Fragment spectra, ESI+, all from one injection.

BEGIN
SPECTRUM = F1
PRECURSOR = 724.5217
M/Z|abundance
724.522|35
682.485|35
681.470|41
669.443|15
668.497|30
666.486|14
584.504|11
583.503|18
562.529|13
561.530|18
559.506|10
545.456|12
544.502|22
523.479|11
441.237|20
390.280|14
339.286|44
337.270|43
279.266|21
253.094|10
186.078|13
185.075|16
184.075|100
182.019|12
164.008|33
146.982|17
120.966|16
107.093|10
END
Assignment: Ion formula C41H75NO7P+; adduct and structure open. This scan alone may not settle the call. Retention time: 724 s.

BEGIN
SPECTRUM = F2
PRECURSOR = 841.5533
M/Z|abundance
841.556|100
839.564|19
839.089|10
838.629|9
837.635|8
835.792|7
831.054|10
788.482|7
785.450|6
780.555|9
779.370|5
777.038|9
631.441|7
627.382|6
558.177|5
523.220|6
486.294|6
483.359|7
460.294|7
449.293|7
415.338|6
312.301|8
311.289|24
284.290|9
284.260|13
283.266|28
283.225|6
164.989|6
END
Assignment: Tentative composition C48H83KO7P+. This ion alone may not settle the call. Retention time: 724 s.

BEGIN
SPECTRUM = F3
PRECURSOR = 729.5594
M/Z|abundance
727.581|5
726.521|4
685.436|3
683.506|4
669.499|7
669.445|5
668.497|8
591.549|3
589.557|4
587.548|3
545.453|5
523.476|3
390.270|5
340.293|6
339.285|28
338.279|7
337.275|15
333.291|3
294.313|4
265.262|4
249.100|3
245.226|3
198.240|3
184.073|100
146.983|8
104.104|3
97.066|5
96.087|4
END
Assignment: Tentatively the lipid PE O-36:3 (C41H78NO7P, [M+H]+). What was isolated is the M+1 isotope of that ion. (p = 0.58). Retention time: 728 s.

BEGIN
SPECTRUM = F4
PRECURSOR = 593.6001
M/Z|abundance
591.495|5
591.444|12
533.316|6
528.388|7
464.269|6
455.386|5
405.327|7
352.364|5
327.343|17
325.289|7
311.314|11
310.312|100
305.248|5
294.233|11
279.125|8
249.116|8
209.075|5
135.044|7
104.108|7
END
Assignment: Tentative composition C38H77N2O2+. This scan alone may not settle the call. (p = 0.64). Retention time: 734 s.
Peaks: 305.248 C20H33O2+; 310.312 C20H40NO+; 325.289 C24H37+
Possible structures for C38H76N2O2 [M+H]+ (probability): CCCCCCCCCCCCCCCCCC(=O)NCCNC(=O)CCCCCCCCCCCCCCCCC 0.31; none of these 0.69

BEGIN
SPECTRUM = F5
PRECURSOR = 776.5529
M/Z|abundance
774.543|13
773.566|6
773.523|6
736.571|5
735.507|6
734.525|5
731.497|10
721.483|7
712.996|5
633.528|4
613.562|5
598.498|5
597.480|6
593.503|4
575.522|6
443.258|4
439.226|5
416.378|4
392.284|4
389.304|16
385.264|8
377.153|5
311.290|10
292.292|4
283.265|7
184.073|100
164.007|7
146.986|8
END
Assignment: Tentative composition C45H79NO7P+. Retention time: 737 s.
Peaks: 283.265 C18H35O2+; 416.378 C24H50NO4+; 439.226 C23H36O6P+; 443.258 C23H40O6P+

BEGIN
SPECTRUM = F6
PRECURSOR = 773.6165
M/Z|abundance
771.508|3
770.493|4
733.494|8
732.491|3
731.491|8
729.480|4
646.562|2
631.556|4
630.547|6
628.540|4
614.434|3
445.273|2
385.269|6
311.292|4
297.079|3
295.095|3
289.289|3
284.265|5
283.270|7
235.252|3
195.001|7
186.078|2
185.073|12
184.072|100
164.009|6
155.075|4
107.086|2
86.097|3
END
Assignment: Ion C43H86N2O7P+, likely [M+H]+ of C43H85N2O7P; structure open. Retention time: 747 s.

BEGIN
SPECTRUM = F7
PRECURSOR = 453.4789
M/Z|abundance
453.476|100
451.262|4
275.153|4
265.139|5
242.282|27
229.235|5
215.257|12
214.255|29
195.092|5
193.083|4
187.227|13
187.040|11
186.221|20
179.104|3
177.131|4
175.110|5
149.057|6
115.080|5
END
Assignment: Tentative composition C29H61N2O+. This scan alone may not settle the call. Retention time: 748 s.

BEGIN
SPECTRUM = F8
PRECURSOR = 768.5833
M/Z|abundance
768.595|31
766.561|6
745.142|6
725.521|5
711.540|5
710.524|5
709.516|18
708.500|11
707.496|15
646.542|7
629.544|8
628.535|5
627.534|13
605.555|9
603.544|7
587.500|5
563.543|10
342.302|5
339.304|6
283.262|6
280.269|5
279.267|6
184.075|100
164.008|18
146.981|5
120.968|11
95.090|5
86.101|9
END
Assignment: Tentative composition C44H83NO7P+. This scan alone may not settle the call. (p = 0.70). Retention time: 749 s.
Peaks: 283.262 C18H35O2+; 339.304 C25H39+; 342.302 C20H40NO3+; 563.543 C37H71O3+; 627.534 C41H71O4+ (C3H12NO3P lost); 709.516 C41H74O7P+ (C3H9N lost); 768.595 C44H83NO7P+ precursor

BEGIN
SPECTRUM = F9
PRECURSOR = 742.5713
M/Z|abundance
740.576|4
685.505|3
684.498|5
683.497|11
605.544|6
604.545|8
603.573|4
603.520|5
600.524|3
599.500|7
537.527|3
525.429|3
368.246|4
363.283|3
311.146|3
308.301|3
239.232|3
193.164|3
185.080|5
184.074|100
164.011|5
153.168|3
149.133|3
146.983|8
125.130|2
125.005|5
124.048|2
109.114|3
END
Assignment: Likely the lipid PC O-34:3 (C42H80NO7P, [M+H]+). (p = 0.71). Retention time: 749 s.
Peaks: 164.011 C4H7NO4P+; 603.573 C40H75O3+ (C2H6NO4P lost); 604.545 C35H75NO4P+ (C7H6O3 lost)

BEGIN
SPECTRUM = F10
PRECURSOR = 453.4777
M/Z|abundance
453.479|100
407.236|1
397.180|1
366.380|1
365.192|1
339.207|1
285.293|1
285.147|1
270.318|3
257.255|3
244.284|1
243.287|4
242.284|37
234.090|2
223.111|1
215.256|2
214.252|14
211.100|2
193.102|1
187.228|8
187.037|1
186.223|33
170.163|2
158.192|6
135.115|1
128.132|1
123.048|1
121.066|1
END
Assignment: Tentative composition C29H61N2O+. This scan alone may not settle the call. (p = 0.79). Retention time: 752 s.
Peaks: 186.223 C12H28N+; 242.284 C16H36N+; 270.318 C18H40N+ (C11H21NO lost); 453.479 C29H61N2O+ precursor

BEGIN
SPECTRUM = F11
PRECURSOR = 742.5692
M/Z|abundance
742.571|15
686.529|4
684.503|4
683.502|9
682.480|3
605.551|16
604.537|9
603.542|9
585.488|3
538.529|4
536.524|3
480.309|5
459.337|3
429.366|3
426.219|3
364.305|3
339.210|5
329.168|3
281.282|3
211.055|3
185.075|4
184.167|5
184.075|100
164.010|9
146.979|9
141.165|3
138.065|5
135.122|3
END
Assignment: Tentatively the lipid PC O-34:3 (C42H80NO7P, [M+H]+). (p = 0.58). Retention time: 753 s.
Peaks: 480.309 C23H47NO7P+; 605.551 C39H73O4+ (C3H8NO3P lost); 683.502 C39H72O7P+ (C3H9N lost); 742.571 C42H81NO7P+ precursor

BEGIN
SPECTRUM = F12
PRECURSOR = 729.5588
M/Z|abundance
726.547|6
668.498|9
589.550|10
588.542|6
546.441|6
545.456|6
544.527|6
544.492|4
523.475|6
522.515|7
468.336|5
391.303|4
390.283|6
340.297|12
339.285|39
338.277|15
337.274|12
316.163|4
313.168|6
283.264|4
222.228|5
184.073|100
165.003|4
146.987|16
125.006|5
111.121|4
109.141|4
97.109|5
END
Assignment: Tentative composition C41H79NO7P+. What was isolated is the M+1 isotope of that ion. (p = 0.52). Retention time: 758 s.

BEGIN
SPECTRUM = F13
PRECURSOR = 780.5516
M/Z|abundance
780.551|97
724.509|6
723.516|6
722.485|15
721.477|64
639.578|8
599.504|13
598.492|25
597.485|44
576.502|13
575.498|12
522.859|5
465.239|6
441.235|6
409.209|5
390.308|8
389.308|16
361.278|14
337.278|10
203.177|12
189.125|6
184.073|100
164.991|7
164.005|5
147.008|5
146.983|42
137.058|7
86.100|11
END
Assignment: Tentative composition C42H80NNaO8P+. (p = 0.62). Retention time: 762 s.
Peaks: 137.058 C6H10NaO2+; 146.983 C2H5NaO4P+; 189.125 C11H18NaO+; 389.308 C25H41O3+; 465.239 C23H39NaO6P+; 576.502 C36H66NO4+; 598.492 C33H70NNaO4P+ (C9H10O4 lost); 721.477 C39H71NaO8P+ (C3H9N lost); 722.485 C39H72NaO8P+•; 780.551 C42H80NNaO8P+ precursor

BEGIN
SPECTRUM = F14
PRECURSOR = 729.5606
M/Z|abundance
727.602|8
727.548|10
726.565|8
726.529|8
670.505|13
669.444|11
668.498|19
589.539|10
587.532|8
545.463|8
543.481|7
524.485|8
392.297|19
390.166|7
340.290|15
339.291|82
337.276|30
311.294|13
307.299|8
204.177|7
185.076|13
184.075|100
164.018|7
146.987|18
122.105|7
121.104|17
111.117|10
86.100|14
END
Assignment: Tentative composition C41H79NO7P+. What was isolated is the M+1 isotope of that ion. (p = 0.81). Retention time: 763 s.

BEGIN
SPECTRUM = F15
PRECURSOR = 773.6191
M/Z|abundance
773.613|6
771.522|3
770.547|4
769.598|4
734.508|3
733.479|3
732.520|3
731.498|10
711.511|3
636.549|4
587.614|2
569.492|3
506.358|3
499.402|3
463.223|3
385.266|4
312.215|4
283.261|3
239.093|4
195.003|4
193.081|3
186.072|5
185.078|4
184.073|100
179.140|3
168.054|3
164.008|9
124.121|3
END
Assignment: Tentative composition C44H87NO7P+. What was isolated is the M+1 isotope of that ion. (p = 0.61). Retention time: 765 s.

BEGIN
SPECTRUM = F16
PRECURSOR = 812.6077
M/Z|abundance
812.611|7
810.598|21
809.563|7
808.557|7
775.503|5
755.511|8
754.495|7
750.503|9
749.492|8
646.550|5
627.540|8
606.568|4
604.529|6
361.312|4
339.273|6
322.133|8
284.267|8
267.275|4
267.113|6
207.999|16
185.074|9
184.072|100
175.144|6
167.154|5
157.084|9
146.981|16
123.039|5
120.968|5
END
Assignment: Tentative composition C46H85NO8P+. What was isolated is the M+2 isotope of that ion. Retention time: 765 s.

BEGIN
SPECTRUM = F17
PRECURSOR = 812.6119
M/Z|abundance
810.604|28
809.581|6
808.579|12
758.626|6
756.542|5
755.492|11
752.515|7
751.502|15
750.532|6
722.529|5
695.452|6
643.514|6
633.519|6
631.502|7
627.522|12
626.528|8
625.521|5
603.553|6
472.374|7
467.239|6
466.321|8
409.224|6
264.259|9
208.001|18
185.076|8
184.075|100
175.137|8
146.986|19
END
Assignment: Likely the lipid PC 38:3 (C46H86NO8P, [M+H]+). (p = 0.77). Retention time: 772 s.
Peaks: 208.001 C5H7NO6P+; 625.521 C34H74O7P+ (C12H13NO lost); 626.528 C37H73NO4P+ (C9H14O4 lost)

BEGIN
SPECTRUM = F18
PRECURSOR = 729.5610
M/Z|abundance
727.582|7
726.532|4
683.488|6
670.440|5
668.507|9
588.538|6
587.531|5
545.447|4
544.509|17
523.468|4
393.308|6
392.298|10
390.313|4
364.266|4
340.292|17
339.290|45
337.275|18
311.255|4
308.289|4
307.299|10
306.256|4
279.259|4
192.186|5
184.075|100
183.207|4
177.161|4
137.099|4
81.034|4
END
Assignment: Tentative composition C41H79NO7P+. What was isolated is the M+1 isotope of that ion. (p = 0.63). Retention time: 775 s.

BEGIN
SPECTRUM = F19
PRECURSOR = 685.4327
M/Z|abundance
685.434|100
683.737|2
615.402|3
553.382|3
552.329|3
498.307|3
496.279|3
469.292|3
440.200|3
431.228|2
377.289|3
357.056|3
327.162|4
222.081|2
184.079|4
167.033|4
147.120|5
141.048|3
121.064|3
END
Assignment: Tentative composition C42H63NaO4P+. This scan alone may not settle the call. Retention time: 776 s.

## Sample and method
Source: Homo sapiens
Instrument: maXis
Method: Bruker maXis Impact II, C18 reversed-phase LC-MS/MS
Material: sputum
Clinical group: cystic fibrosis
Extract: ethyl acetate and methanol
Dataset: Longitudinal CF Sputum Samples
Keywords: Cystic Fibrosis
Accession: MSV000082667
